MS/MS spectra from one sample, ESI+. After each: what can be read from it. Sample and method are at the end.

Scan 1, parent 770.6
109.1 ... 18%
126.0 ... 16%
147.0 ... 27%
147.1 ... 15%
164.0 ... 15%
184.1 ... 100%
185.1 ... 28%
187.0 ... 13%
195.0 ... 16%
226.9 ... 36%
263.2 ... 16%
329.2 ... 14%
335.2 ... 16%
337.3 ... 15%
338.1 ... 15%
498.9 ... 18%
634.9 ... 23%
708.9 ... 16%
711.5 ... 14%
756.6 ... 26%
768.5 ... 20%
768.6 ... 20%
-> A weak lead: PC O-36:3, C44H85NO7P, [M]+. Observed at 10.5 min.

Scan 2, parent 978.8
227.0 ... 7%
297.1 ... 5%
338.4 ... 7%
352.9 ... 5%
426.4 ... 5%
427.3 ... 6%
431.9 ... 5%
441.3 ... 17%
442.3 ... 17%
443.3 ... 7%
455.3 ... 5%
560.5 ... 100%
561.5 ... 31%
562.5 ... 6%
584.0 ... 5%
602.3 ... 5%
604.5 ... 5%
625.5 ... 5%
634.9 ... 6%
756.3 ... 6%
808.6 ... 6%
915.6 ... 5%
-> Best ion formula, uncertain: C63H112NO6+. A better scan would help confirm this. Confidence 0.80. Observed at 10.7 min.

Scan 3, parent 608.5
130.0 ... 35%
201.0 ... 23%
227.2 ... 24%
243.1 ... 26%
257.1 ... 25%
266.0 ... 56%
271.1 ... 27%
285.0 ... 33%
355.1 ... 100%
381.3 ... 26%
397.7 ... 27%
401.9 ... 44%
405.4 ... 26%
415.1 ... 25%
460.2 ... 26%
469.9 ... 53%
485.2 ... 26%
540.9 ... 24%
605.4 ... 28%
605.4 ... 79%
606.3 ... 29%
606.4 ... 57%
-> Best ion formula, uncertain: C35H71NNaO5+. This ion alone may not settle the call. Observed at 12.1 min.

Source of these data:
Organism listed for the study: Homo sapiens
Acquired on: maXis
Study design: Tandem MS dataset of lung samples from cystic fibrosis patients, extracted with ethyl acetate or methanol. The design compares the two extraction solvents across samples.
Preparation in this study: Samples extracted with ethyl acetate or methanol; analysed by LC-MS/MS on a maXis qTOF instrument.
Extract: methanol
Clinical group: cystic fibrosis
Study: Lung cysticFibrosis tandemMS
Repository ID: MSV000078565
